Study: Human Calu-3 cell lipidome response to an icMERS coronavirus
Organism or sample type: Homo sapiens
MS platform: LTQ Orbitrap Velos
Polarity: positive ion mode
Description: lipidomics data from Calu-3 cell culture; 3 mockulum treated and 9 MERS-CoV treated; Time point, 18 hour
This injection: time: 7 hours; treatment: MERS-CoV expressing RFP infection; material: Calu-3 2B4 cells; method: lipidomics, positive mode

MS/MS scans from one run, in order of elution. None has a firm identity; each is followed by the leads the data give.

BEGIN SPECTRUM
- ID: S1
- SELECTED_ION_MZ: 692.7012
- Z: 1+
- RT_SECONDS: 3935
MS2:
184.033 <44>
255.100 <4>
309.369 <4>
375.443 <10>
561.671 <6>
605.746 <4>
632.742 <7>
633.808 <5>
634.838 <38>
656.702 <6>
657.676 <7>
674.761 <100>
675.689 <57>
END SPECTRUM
Likely inorganic or metal-containing ion.

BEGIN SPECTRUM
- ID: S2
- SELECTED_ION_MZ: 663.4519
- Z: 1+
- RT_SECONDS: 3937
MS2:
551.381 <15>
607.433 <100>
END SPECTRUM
Composition C42H64O4P+; not identified further. This scan alone may not settle the call.

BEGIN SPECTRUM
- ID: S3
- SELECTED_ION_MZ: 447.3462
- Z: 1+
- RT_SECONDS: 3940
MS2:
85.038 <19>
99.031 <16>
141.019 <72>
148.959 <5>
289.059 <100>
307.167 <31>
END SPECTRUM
Tentative composition C28H47O4+. This scan alone may not settle the call. Some main peaks are unassigned, so the spectrum may be mixed.

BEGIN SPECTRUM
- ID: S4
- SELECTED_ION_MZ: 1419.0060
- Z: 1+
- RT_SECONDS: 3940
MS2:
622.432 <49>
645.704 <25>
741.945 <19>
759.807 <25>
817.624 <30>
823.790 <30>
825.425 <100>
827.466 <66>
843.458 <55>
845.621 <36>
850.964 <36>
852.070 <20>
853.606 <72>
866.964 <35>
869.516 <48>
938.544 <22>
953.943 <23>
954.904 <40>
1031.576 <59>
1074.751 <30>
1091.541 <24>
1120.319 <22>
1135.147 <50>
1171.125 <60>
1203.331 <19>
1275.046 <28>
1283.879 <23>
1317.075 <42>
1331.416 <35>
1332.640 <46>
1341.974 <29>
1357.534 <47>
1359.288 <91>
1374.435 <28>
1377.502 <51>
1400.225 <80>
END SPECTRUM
Tentative composition C77H146NO17P2+. This scan alone may not settle the call. Some main peaks are unassigned, so the spectrum may be mixed.

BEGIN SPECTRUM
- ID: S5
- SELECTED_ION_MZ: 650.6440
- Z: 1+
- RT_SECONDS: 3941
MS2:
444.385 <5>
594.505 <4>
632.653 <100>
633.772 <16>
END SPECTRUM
Likely inorganic or metal-containing ion.

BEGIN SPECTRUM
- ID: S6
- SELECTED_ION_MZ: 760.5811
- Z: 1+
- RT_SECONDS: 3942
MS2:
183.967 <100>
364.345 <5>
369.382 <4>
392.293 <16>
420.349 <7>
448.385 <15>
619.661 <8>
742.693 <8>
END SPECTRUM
Tentative composition C42H83NO8P+. This scan alone may not settle the call. Some main peaks are unassigned, so the spectrum may be mixed.

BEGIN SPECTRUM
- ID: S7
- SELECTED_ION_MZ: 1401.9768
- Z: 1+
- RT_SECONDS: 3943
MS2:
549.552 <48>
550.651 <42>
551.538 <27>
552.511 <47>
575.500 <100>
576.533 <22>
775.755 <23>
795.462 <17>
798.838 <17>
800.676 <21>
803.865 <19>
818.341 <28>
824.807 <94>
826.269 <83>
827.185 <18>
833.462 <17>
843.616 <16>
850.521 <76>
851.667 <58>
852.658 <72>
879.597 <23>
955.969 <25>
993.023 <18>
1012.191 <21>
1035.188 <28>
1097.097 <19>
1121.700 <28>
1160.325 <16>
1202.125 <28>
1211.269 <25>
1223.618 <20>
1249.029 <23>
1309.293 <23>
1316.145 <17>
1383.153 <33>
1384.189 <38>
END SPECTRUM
Tentative composition C77H143O17P2+. Another ion of the same compound would help confirm this. Some main peaks are unassigned, so the spectrum may be mixed.

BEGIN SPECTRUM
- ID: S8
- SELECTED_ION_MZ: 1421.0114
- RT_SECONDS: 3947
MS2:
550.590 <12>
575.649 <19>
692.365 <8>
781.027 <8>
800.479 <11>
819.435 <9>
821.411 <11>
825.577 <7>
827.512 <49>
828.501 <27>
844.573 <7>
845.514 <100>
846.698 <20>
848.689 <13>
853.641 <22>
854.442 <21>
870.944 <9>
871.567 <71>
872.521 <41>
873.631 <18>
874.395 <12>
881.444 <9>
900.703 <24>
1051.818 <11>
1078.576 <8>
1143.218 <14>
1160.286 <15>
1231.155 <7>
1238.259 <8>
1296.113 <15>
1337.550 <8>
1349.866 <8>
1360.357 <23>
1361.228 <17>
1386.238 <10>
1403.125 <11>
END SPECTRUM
Tentative composition C77H146NO17P2+. The selected precursor is its M+2 isotope peak.

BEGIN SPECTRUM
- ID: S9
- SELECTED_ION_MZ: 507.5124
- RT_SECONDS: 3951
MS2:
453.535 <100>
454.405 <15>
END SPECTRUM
Tentative composition C34H67O2+. This scan alone may not settle the call. Some main peaks are unassigned, so the spectrum may be mixed.

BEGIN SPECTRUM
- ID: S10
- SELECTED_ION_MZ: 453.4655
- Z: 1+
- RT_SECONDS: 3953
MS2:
93.069 <11> (C7H9+)
95.085 <29> (C7H11+)
97.064 <17> (C6H9O+)
97.101 <39> (C7H13+)
101.059 <13> (C5H9O2+)
103.075 <54> (C5H11O2+)
107.085 <15> (C8H11+)
109.101 <19> (C8H13+)
111.080 <16> (C7H11O+)
111.117 <14> (C8H15+)
115.075 <11> (C6H11O2+)
117.091 <24> (C6H13O2+)
121.101 <29> (C9H13+)
123.117 <11> (C9H15+)
125.096 <25> (C8H13O+)
131.107 <12> (C7H15O2+)
135.117 <37> (C10H15+)
139.112 <36> (C9H15O+)
149.132 <34> (C11H17+)
153.127 <23> (C10H17O+)
163.148 <25> (C12H19+)
167.143 <20> (C11H19O+)
173.154 <14> (C10H21O2+)
177.164 <15> (C13H21+)
181.159 <12> (C12H21O+)
187.169 <12> (C11H23O2+)
191.179 <11> (C14H23+)
201.185 <19> (C12H25O2+)
215.201 <16> (C13H27O2+)
229.216 <17> (C14H29O2+)
243.232 <15> (C15H31O2+)
257.247 <14> (C16H33O2+)
271.263 <15> (C17H35O2+)
285.279 <11> (C18H37O2+)
313.310 <12> (C20H41O2+)
453.466 <100> (C30H61O2+ (precursor))
END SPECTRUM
Tentatively methyl nonacosanoate, CCCCCCCCCCCCCCCCCCCCCCCCCCCCC(=O)OC or a related isomer (C30H60O2, [M+H]+).
Ranked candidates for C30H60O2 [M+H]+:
  methyl nonacosanoate, CCCCCCCCCCCCCCCCCCCCCCCCCCCCC(=O)OC: 37%
  ethyl octacosanoate, CCCCCCCCCCCCCCCCCCCCCCCCCCCC(=O)OCC: 6%
  Octyl docosanoate, CCCCCCCCCCCCCCCCCCCCCC(=O)OCCCCCCCC: 4%
  none of these: 53%

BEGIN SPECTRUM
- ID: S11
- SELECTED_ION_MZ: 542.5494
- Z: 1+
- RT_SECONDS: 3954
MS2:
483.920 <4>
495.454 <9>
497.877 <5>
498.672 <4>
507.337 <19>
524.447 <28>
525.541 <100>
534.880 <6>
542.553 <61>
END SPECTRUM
Tentative composition C34H72NO3+. This scan alone may not settle the call. Some main peaks are unassigned, so the spectrum may be mixed.

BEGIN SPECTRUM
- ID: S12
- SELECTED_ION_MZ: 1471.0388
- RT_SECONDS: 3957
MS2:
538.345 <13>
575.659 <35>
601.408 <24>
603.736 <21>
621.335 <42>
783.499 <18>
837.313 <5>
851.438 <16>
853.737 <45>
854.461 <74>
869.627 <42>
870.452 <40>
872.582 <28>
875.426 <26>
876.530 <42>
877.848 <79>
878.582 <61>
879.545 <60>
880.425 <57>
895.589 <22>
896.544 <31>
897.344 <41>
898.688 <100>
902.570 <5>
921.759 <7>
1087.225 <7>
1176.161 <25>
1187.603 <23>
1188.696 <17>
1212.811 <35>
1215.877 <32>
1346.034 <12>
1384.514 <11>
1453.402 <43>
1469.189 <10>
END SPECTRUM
Tentative composition C81H150NO17P2+. This scan alone may not settle the call. Some main peaks are unassigned, so the spectrum may be mixed.

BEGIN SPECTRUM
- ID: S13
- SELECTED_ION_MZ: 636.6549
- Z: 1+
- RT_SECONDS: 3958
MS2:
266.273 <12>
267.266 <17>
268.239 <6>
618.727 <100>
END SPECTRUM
Likely inorganic or metal-containing ion. This scan alone may not settle the call.

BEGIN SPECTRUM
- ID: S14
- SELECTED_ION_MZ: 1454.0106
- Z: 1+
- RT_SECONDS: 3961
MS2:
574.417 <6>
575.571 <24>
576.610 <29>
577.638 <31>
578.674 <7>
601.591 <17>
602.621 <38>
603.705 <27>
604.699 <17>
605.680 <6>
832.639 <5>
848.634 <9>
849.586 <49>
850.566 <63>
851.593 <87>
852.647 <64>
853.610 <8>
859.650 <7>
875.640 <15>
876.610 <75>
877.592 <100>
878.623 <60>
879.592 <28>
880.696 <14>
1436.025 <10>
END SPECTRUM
Tentative composition C81H147O17P2+. Another ion of the same compound would help confirm this. Some main peaks are unassigned, so the spectrum may be mixed.

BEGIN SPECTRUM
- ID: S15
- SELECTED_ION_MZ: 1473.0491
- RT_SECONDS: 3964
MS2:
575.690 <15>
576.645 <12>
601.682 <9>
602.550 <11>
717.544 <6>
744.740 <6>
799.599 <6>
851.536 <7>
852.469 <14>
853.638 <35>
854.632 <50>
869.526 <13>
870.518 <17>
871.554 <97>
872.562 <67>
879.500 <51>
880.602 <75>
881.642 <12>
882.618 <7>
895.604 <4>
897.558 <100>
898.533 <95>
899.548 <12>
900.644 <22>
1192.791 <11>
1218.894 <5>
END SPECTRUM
Tentative composition C81H152NO17P2+. This scan alone may not settle the call. Some main peaks are unassigned, so the spectrum may be mixed.
